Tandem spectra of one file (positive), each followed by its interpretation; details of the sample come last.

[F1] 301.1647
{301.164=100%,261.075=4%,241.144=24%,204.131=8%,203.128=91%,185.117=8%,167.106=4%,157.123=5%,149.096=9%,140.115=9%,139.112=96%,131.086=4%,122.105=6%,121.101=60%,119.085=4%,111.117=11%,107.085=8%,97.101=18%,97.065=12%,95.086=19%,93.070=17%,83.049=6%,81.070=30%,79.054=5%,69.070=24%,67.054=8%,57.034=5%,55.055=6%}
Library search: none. Formula candidates: C15H25O6+ (score 0.77, explains 90%). If right, neutral C15H24O6, [M+H]+. If C15H25O6+: assigned ions: 241.144 C13H21O4+, 203.128 C10H19O4+, 185.117 C10H17O3+, 167.106 C10H15O2+, 157.123 C9H17O2+, 149.096 C10H13O+, 139.112 C9H15O+, 131.086 C10H11+, 121.101 C9H13+, 111.117 C8H15+, 107.085 C8H11+, 97.101 C7H13+, 97.065 C6H9O+, 95.086 C7H11+, 93.070 C7H9+, 83.049 C5H7O+, 81.070 C6H9+, 79.054 C6H7+, 69.070 C5H9+, 67.054 C5H7+, 57.034 C3H5O+, 55.055 C4H7+. Neutral losses: C2H4O2 to 241.144, C6H10O5 to 139.112, C6H12O6 to 121.101. RT = 4.7 min

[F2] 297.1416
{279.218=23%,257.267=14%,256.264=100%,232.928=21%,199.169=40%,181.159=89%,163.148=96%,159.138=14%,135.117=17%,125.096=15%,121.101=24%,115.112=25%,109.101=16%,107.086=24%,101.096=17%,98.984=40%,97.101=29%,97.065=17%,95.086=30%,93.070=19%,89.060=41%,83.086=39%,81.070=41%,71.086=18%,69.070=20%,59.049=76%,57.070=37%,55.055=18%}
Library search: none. No confident formula. Low-mass fragments fit 159.138 C9H19O2+, 125.096 C8H13O+, 115.112 C7H15O+, 109.101 C8H13+, 107.086 C8H11+, 101.096 C6H13O+, 97.101 C7H13+, 97.065 C6H9O+, 95.086 C7H11+, 93.070 C7H9+, 89.060 C4H9O2+, 83.086 C6H11+, 81.070 C6H9+, 71.086 C5H11+, 69.070 C5H9+, 59.049 C3H7O+, 57.070 C4H9+, 55.055 C4H7+. Commonly read as 89.060 (polyethylene glycol unit), though other structures fit. RT = 4.8 min

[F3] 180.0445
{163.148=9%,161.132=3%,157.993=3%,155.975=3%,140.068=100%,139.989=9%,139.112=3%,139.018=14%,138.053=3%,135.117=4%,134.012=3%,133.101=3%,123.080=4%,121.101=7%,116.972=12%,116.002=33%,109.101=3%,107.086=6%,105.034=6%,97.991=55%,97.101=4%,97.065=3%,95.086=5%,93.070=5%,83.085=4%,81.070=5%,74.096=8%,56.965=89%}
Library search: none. No confident formula. RT = 4.9 min

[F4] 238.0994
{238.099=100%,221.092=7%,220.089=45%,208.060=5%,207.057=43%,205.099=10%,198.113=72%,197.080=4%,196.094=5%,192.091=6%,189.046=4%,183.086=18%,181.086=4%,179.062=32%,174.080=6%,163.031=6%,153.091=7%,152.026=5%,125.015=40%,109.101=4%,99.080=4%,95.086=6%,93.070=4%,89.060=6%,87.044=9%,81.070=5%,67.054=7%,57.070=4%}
Likely Ketamine, CNC1(c2ccccc2Cl)CCCCC1=O (C13H16ClNO, [M+H]+). Likely class: Benzene and substituted derivatives. (p = 0.82). RT = 4.8 min.
Peak formulas, by exact mass: 238.099 C13H17ClNO+ (precursor) | 220.089 C13H15ClN+ (loss of H2O) | 207.057 C12H12ClO+ (loss of CH5N) | 189.046 C12H10Cl+ (loss of CH7NO) | 179.062 C11H12Cl+ (loss of C2H5NO) | 163.031 C10H8Cl+ (loss of C3H9NO) | 152.026 C8H7ClN+ (loss of C5H10O) | 125.015 C7H6Cl+ chlorobenzyl | 109.101 C8H13+ | 99.080 C6H11O+ | 95.086 C7H11+ | 93.070 C7H9+ | 81.070 C6H9+ | 67.054 C5H7+ | 57.070 C4H9+
Candidates for C13H16ClNO [M+H]+, with the chance of each: Ketamine, CNC1(c2ccccc2Cl)CCCCC1=O (0.82) | 1-(2-Chloro-N-methylbenzimidoyl)cyclopentanol, CN=C(c1ccccc1Cl)C1(O)CCCC1 (0.05) | 1-(2-chlorophenyl)-2-methyliminocyclohexan-1-ol, CN=C1CCCCC1(O)c1ccccc1Cl (0.04) | none of these (0.09)

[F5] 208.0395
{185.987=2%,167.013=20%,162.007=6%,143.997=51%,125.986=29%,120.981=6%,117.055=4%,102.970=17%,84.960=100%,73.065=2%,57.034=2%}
Probably not a sample metabolite as such: calcium adduct ion, CaC7H10N3O2+. (p = 0.63). RT = 4.9 min

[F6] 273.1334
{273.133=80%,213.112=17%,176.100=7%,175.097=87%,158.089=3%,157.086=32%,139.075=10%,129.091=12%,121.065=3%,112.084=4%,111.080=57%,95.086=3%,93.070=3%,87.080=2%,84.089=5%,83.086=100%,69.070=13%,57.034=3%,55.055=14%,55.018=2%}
Tentative composition C13H21O6+. (p = 0.59). RT = 4.8 min.
Peak formulas, by exact mass: 273.133 C13H21O6+ (precursor) | 213.112 C11H17O4+ (loss of C2H4O2) | 175.097 C8H15O4+ (loss of C5H6O2) | 157.086 C8H13O3+ | 139.075 C8H11O2+ | 129.091 C7H13O2+ | 111.080 C7H11O+ | 83.086 C6H11+ | 69.070 C5H9+ | 55.055 C4H7+

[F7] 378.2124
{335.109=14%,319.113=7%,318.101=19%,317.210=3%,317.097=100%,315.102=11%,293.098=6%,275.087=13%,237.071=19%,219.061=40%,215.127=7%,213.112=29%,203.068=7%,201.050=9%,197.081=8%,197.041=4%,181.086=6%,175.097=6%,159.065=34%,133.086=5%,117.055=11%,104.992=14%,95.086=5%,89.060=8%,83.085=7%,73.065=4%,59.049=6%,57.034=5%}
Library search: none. No confident formula. Low-mass fragments fit 159.065 C7H11O4+, 133.086 C6H13O3+, 117.055 C5H9O3+, 89.060 C4H9O2+, 83.085 C6H11+, 59.049 C3H7O+, 57.034 C3H5O+. RT = 4.8 min

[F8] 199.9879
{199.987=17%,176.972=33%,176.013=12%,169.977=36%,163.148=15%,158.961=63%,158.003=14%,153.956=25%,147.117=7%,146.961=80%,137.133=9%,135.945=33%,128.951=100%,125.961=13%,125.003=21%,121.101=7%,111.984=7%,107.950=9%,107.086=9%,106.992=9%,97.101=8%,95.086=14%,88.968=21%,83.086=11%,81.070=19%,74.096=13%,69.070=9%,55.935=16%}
Probably not a sample metabolite as such: iron adduct ion, FeC5H8N2O3+. (p = 0.93). RT = 4.9 min

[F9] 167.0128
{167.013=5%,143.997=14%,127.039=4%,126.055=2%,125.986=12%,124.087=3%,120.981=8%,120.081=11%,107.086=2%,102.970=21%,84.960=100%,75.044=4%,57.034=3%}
Reads as inorganic or metal-containing ion. (p = 0.80). RT = 4.9 min

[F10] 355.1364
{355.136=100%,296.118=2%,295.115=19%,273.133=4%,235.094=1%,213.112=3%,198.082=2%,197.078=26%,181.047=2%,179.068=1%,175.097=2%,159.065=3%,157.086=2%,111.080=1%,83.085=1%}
Tentative composition C15H24NaO8+. RT = 4.8 min.
Peak formulas, by exact mass: 355.136 C15H24NaO8+ (precursor) | 295.115 C13H20NaO6+ (loss of C2H4O2) | 273.133 C13H21O6+ (loss of C2H3NaO2) | 235.094 C11H16NaO4+ | 213.112 C11H17O4+ | 197.078 C8H14NaO4+ | 181.047 C7H10NaO4+ | 175.097 C8H15O4+ | 159.065 C7H11O4+ | 157.086 C8H13O3+ | 111.080 C7H11O+ | 83.085 C6H11+

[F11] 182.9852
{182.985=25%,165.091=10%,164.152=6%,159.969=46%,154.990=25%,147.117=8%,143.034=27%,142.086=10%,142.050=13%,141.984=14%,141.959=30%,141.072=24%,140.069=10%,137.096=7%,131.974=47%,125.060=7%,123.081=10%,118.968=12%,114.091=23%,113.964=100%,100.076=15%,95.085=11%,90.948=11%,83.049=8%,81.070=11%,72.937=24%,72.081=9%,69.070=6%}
Probably not a sample metabolite as such: iron adduct ion, FeC5H7N2O2+. A better scan would help confirm this. (p = 0.80). RT = 4.8 min

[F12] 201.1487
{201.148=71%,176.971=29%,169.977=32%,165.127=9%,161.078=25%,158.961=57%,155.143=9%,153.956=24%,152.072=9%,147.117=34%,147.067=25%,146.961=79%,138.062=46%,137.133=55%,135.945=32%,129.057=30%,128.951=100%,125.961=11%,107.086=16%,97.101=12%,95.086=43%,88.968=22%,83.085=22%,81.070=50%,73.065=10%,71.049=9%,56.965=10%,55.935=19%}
Tentative composition C11H21O3+. This spectrum alone may not be enough to confirm it. Some main peaks are unassigned, so the spectrum may be mixed. RT = 4.9 min

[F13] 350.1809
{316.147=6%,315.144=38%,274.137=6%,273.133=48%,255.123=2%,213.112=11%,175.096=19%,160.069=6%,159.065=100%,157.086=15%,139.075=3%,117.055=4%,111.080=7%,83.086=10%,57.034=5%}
Tentative composition C15H28NO8+. RT = 4.8 min.
Peak formulas, by exact mass: 315.144 C15H23O7+ (loss of H2O + NH3) | 273.133 C13H21O6+ (loss of C2H7NO2) | 213.112 C11H17O4+ | 175.096 C8H15O4+ | 159.065 C7H11O4+ | 157.086 C8H13O3+ | 111.080 C7H11O+ | 83.086 C6H11+ | 57.034 C3H5O+

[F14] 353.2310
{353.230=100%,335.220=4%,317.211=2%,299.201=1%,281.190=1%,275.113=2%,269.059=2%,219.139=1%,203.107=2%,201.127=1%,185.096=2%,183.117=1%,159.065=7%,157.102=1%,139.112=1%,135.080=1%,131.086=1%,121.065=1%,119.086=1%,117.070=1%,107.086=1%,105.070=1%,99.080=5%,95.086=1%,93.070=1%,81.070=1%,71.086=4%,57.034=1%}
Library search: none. No confident formula. Neutral losses: H2O to 335.220, 2 H2O to 317.211. Low-mass fragments fit 159.065 C7H11O4+, 157.102 C12H13+, 139.112 C9H15O+, 131.086 C10H11+, 121.065 C8H9O+, 119.086 C9H11+, 117.070 C9H9+, 107.086 C8H11+, 105.070 C8H9+, 99.080 C6H11O+, 95.086 C7H11+, 93.070 C7H9+, 81.070 C6H9+, 71.086 C5H11+, 57.034 C3H5O+. RT = 4.9 min

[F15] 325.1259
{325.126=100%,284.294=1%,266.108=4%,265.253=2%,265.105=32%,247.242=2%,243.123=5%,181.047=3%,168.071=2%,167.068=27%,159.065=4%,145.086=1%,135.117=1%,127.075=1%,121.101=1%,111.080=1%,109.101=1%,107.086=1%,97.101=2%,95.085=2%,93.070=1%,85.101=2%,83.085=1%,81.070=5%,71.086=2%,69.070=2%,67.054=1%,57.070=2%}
Tentative composition C14H22NaO7+. (p = 0.68). RT = 4.8 min.
Peak formulas, by exact mass: 325.126 C14H22NaO7+ (precursor) | 265.105 C12H18NaO5+ (loss of C2H4O2) | 243.123 C12H19O5+ (loss of C2H3NaO2) | 181.047 C7H10NaO4+ | 167.068 C7H12NaO3+ | 159.065 C7H11O4+ | 135.117 C10H15+ | 127.075 C7H11O2+ | 109.101 C8H13+ | 97.101 C7H13+ | 95.085 C7H11+ | 93.070 C7H9+ | 85.101 C6H13+ | 83.085 C6H11+ | 81.070 C6H9+ | 71.086 C5H11+ | 69.070 C5H9+ | 57.070 C4H9+

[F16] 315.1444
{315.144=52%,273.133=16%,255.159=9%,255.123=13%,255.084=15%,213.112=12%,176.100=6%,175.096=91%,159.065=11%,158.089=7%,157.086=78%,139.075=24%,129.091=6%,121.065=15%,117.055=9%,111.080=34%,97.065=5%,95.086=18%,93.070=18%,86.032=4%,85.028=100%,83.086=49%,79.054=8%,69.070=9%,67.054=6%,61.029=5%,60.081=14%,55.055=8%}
Tentative composition C15H23O7+. (p = 0.53). RT = 4.8 min.
Peak formulas, by exact mass: 315.144 C15H23O7+ (precursor) | 273.133 C13H21O6+ (loss of C2H2O) | 255.123 C13H19O5+ (loss of C2H4O2) | 213.112 C11H17O4+ | 175.096 C8H15O4+ | 159.065 C7H11O4+ | 157.086 C8H13O3+ | 139.075 C8H11O2+ | 129.091 C7H13O2+ | 121.065 C8H9O+ | 117.055 C5H9O3+ | 111.080 C7H11O+ | 97.065 C6H9O+ | 95.086 C7H11+ | 93.070 C7H9+ | 85.028 C4H5O2+ | 83.086 C6H11+ | 79.054 C6H7+ | 69.070 C5H9+ | 67.054 C5H7+ | 61.029 C2H5O2+ | 55.055 C4H7+

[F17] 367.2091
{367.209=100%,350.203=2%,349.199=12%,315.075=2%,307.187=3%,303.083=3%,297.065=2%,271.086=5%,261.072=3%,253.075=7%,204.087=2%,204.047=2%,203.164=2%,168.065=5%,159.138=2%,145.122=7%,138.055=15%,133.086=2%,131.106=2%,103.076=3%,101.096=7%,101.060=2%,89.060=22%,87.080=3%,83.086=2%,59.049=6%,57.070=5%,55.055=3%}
Tentative composition C18H32NaO6+. (p = 0.56). RT = 4.9 min.
Peak formulas, by exact mass: 367.209 C18H32NaO6+ (precursor) | 349.199 C18H30NaO5+ (loss of H2O) | 307.187 C16H28NaO4+ (loss of C2H4O2) | 203.164 C11H23O3+ | 159.138 C9H19O2+ | 145.122 C8H17O2+ | 133.086 C6H13O3+ | 131.106 C7H15O2+ | 103.076 C5H11O2+ | 101.096 C6H13O+ | 101.060 C5H9O2+ | 89.060 C4H9O2+ | 87.080 C5H11O+ | 83.086 C6H11+ | 59.049 C3H7O+ | 57.070 C4H9+ | 55.055 C4H7+

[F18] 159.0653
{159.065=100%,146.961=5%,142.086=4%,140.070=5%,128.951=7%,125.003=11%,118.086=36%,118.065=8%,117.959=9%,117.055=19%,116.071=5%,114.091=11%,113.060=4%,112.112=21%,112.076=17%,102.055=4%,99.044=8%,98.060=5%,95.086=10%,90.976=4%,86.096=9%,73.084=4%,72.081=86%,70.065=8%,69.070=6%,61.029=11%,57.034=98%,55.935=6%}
Composition C7H11O4+; not identified further. May be an in-source fragment. RT = 4.8 min

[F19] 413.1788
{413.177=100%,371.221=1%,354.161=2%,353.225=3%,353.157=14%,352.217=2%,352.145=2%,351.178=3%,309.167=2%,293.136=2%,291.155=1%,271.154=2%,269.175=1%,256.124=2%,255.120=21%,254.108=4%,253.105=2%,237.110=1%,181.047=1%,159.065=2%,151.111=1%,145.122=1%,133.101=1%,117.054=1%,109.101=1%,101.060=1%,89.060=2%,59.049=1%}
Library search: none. No confident formula. Neutral losses: C2H4O2 to 353.157. Low-mass fragments fit 133.101 C10H13+, 89.060 C4H9O2+, 59.049 C3H7O+. RT = 5.0 min

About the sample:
Sample origin: Baboon
Instrument: Q Exactive
Preparation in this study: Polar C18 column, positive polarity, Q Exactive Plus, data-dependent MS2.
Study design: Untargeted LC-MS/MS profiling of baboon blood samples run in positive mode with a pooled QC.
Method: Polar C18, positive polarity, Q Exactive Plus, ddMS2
Material: blood
Data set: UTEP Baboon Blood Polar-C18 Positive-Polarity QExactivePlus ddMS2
